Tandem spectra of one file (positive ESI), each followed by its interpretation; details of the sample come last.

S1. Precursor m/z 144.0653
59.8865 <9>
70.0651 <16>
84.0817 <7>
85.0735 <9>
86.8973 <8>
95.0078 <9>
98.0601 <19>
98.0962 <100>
The ion is C6H10NO3+. This scan alone may not settle the call. Some main peaks are unassigned, so the spectrum may be mixed. The spectrum may be mixed. Retention 1059 s. CE 50.

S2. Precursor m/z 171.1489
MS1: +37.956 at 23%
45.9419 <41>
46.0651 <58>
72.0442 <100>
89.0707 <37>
Likely formula C9H18N2O ([M+H]+, ion C9H19N2O+). Estimated probability 0.90. Retention 1059 s. CE 50.
Ranked candidates for C9H18N2O [M+H]+: 3-Cyclohexyl-1,1-dimethylurea, CN(C)C(=O)NC1CCCCC1 (0.16) | none of these (0.84)
Assigned peaks: 89.0707 C3H9N2O+ (loss of C6H10) | 72.0442 C3H6NO+ (loss of C6H13N) | 46.0651 C2H8N+

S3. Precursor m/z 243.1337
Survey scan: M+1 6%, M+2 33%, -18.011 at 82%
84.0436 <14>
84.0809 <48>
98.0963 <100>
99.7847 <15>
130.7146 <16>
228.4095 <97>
The ion is C11H19N2O4+. Estimated probability 0.99. Retention 1060 s. CE 50.
Assigned peaks: 98.0963 C6H12N+ | 84.0809 C5H10N+ | 84.0436 C4H6NO+

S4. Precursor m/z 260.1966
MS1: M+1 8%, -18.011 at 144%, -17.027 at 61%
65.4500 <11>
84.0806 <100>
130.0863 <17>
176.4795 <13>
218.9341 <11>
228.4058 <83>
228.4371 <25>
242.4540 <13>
Tentative composition C12H26N3O3+. Some main peaks are unassigned, so the spectrum may be mixed. Retention 1060 s. CE 50.

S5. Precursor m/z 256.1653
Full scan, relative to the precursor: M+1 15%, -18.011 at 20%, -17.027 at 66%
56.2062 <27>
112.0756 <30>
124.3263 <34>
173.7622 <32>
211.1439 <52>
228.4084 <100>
Tentative composition C12H22N3O3+. Some main peaks are unassigned, so the spectrum may be mixed. Retention 1060 s. CE 50.

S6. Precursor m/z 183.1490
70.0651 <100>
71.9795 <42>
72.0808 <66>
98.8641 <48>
Likely formula C10H18N2O ([M+H]+, ion C10H19N2O+). Estimated probability 0.75. The spectrum may be mixed. Retention 1060 s. CE 50.
Assigned peaks: 72.0808 C4H10N+ | 70.0651 C4H8N+

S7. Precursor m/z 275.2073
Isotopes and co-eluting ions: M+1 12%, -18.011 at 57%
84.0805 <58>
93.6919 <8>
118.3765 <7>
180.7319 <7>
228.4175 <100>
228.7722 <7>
The ion is C12H27N4O3+. This scan alone may not settle the call. Some main peaks are unassigned, so the spectrum may be mixed. Retention 1062 s. CE 50.

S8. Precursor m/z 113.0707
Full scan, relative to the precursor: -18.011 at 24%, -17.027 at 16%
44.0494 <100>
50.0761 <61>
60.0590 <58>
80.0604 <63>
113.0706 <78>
Tentative composition C5H9N2O+. Some main peaks are unassigned, so the spectrum may be mixed. Retention 1062 s. CE 50.

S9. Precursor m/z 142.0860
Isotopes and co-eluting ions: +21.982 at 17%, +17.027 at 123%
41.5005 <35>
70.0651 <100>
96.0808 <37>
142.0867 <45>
The ion is C7H12NO2+. Estimated probability 1.00. Retention 1062 s. CE 50.
Ranked candidates for C7H11NO2 [M+H]+: CC1OC(=O)C2CCCN12 (0.18) | none of these (0.82)
Assigned peaks: 142.0867 precursor | 96.0808 C6H10N+ (loss of CH2O2) | 70.0651 C4H8N+ (loss of C3H4O2)

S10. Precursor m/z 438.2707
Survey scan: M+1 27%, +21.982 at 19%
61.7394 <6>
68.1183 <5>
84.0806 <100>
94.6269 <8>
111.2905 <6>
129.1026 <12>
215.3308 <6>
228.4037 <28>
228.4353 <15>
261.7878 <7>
Tentative composition C21H36N5O5+. Estimated probability 0.51. Retention 1065 s. CE 50.
Ranked candidates for C21H35N5O5 [M+H]+: Lysyl-tyrosyl-lysine acetate, NCCCCC(N)C(=O)NC(Cc1ccc(O)cc1)C(=O)NC(CCCCN)C(=O)O (0.47) | none of these (0.53)
Assigned peaks: 129.1026 C6H13N2O+ | 84.0806 C5H10N+

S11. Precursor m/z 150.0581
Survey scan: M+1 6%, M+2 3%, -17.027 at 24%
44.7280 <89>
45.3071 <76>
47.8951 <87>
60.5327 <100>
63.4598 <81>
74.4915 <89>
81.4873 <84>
The ion is C5H12NO2S+. This scan alone may not settle the call. Some main peaks are unassigned, so the spectrum may be mixed. Retention 1065 s. CE 50.

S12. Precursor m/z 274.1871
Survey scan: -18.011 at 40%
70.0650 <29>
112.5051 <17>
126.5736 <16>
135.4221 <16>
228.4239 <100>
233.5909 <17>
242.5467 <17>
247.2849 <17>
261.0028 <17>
Tentative composition C11H24N5O3+. May be an in-source fragment. Some main peaks are unassigned, so the spectrum may be mixed. Retention 1068 s. CE 50.

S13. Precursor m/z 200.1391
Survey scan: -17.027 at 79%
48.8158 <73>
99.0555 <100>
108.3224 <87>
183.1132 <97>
The ion is C9H18N3O2+. Estimated probability 0.99. Retention 1069 s. CE 50.
Assigned peaks: 183.1132 C9H15N2O2+ (loss of NH3) | 99.0555 C4H7N2O+

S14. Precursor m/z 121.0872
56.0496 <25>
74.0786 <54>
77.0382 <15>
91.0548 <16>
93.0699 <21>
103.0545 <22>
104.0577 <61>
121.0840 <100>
Small ions: 93.0699 C7H9+, 77.0382 C6H5+, 56.0496 C3H6N+. No formula scored well. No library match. The spectrum may be mixed. Retention 1069 s. CE 50.

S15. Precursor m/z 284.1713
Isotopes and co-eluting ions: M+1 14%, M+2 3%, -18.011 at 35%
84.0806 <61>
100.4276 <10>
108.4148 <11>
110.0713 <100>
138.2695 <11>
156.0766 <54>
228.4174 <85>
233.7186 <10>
Likely lysylhistidine, NCCCCC(N)C(=O)NC(Cc1cnc[nH]1)C(=O)O or a close isomer (C12H21N5O3, [M+H]+). Estimated probability 0.72. Retention 1069 s. CE 50.
Ranked candidates for C12H21N5O3 [M+H]+: lysylhistidine, NCCCCC(N)C(=O)NC(Cc1cnc[nH]1)C(=O)O (0.72) | none of these (0.28)
Assigned peaks: 156.0766 C6H10N3O2+ | 110.0713 C5H8N3+ | 84.0806 C5H10N+

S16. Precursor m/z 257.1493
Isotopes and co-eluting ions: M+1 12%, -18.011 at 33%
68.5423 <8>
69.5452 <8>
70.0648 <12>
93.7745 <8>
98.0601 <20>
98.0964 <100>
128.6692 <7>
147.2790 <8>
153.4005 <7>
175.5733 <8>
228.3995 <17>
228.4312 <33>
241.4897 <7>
Likely formula C12H20N2O4 ([M+H]+, ion C12H21N2O4+). Estimated probability 0.75. Retention 1069 s. CE 50.
Ranked candidates for C12H20N2O4 [M+H]+: CCC(C)C(NC(=O)CN1CCCC1=O)C(=O)O (0.10) | CC(C)CC(NC(=O)C1CCCN1C=O)C(=O)O (in silico) (0.06) | CCC(C)C(NC(=O)C1CCCN1C=O)C(=O)O (in silico) (0.05) | CC(C)CC(NC(=O)CN1CCCC1=O)C(=O)O (0.03) | none of these (0.76)
Assigned peaks: 98.0964 C6H12N+ | 98.0601 C5H8NO+ | 70.0648 C4H8N+

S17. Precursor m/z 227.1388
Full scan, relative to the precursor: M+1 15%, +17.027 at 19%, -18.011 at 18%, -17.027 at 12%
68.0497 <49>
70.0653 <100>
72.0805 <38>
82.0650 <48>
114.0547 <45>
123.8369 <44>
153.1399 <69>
Tentative composition C11H19N2O3+. Estimated probability 0.78. Retention 1070 s. CE 50.
Assigned peaks: 114.0547 C5H8NO2+ | 82.0650 C5H8N+ | 72.0805 C4H10N+ | 70.0653 C4H8N+ | 68.0497 C4H6N+

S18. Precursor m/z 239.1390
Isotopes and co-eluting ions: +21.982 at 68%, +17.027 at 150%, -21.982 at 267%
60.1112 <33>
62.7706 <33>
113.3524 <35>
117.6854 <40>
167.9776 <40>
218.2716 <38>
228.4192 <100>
The ion is C12H19N2O3+. This scan alone may not settle the call. Some main peaks are unassigned, so the spectrum may be mixed. Retention 1071 s. CE 50.

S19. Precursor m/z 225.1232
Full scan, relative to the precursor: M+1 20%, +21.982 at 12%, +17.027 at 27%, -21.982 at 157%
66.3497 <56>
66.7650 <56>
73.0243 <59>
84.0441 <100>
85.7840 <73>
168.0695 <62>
Tentative composition C11H17N2O3+. Some main peaks are unassigned, so the spectrum may be mixed. Retention 1072 s. CE 50.

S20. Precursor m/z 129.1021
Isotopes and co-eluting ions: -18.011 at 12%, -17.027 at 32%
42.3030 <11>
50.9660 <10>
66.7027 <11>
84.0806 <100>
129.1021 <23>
Likely formula C6H12N2O ([M+H]+, ion C6H13N2O+). This scan alone may not settle the call. Estimated probability 0.79. Retention 1072 s. CE 50.
Ranked candidates for C6H12N2O [M+H]+: NC1CCCCNC1=O (0.29) | none of these (0.71)
Assigned peaks: 129.1021 precursor | 84.0806 C5H10N+ (loss of CH3NO)

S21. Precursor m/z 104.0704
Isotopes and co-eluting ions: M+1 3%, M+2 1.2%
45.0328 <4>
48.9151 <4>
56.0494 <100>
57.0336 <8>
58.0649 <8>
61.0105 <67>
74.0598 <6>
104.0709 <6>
Likely formula C4H9NO2 ([M+H]+, ion C4H10NO2+). Estimated probability 0.86. Retention 1073 s. CE 50.
Ranked candidates for C4H9NO2 [M+H]+: (3-aminooxetan-3-yl)methanol, NC1(CO)COC1 (0.11) | none of these (0.89)
Assigned peaks: 104.0709 precursor | 74.0598 C3H8NO+ (loss of CH2O) | 58.0649 C3H8N+ (loss of CH2O2) | 57.0336 C3H5O+ (loss of CH5NO) | 56.0494 C3H6N+ (loss of CH4O2)

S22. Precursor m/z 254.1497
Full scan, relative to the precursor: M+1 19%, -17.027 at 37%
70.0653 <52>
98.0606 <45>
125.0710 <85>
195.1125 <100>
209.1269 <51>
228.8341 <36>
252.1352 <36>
Tentative composition C12H20N3O3+. Estimated probability 0.70. Retention 1073 s. CE 50.
Assigned peaks: 195.1125 C10H15N2O2+ (loss of C2H5NO) | 125.0710 C6H9N2O+ | 98.0606 C5H8NO+ | 70.0653 C4H8N+

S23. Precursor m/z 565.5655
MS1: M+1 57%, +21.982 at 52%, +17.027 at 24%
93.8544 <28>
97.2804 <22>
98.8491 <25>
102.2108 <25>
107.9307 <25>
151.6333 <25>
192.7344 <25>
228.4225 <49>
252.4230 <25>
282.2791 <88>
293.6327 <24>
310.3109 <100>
Tentative composition C36H73N2O2+. Some main peaks are unassigned, so the spectrum may be mixed. Retention 1073 s. CE 50.

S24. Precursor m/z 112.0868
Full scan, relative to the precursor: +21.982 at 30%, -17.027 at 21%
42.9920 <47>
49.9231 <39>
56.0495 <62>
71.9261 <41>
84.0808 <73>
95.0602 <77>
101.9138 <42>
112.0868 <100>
Likely formula C5H9N3 ([M+H]+, ion C5H10N3+). Retention 1076 s. CE 50.

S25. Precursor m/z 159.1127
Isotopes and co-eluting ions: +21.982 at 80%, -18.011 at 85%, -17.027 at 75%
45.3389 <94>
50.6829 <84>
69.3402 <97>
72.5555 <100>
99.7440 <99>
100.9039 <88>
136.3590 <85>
The ion is C7H15N2O2+. This scan alone may not settle the call. Some main peaks are unassigned, so the spectrum may be mixed. Retention 1076 s. CE 50.

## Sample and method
Organism or sample type: Escherichia coli
Acquired on: Thermo Orbitrap Exploris 240
Sample metadata: time: 2 h; material: culture supernatant; treatment: untreated growth control; strain: clinical isolate; sample source: E coli bacteria medium supernatant; timepoint: 2h
Study: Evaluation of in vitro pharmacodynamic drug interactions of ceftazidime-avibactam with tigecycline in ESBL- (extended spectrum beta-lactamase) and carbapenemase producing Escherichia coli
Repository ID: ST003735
